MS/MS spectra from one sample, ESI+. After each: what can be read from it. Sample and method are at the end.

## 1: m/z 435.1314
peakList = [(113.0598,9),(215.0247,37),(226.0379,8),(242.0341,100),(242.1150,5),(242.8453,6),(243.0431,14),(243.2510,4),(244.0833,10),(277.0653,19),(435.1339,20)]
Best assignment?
Tentative formulas, best first: C22H19N4O6+ (score 0.08, explains 76%). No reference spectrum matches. RT = 2.2 min

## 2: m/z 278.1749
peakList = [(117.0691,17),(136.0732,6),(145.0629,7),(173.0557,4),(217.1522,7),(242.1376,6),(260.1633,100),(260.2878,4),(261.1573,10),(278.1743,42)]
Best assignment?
Ion formula probably C16H24NO3+. RT = 2.3 min.
Assigned peaks: 278.1743 C16H24NO3+ precursor | 260.1633 C16H22NO2+ (H2O lost) | 117.0691 C9H9+

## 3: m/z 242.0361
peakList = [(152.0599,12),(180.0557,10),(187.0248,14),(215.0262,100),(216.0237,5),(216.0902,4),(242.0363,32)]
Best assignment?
Tentative formulas, best first: C14H9ClNO+ (score 0.15, explains 41%). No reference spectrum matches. RT = 2.6 min

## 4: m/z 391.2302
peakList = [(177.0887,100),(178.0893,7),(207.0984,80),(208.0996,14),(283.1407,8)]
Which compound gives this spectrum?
Likely Hexa(methoxymethyl)melamine, COCN(COC)c1nc(N(COC)COC)nc(N(COC)COC)n1 (C15H30N6O6, [M+H]+). Likely class: Organonitrogen compounds. RT = 2.8 min.
Assigned peaks: 283.1407 C12H19N4O4+ | 177.0887 C7H9N6+
Chance of each structure for C15H30N6O6 [M+H]+: Hexa(methoxymethyl)melamine, COCN(COC)c1nc(N(COC)COC)nc(N(COC)COC)n1 90% | none of these 10%

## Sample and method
Sample origin: Salinispora pacifica
MS platform: 6520 Quadrupole Time-of-Flight LC/MS
Preparation in this study: Cultures grown in A1 medium, extracted with ethyl acetate at day 7 and 12; LC-MS on an Agilent 6520 Q-TOF, positive ionization.
Medium: A1 medium
Time: day 12
Extract: ethyl acetate
Strain: CNY_498
Setting: isolation site: Puerto Vallarta
Study: Salinispora chemotyping project
Keywords: salinispora
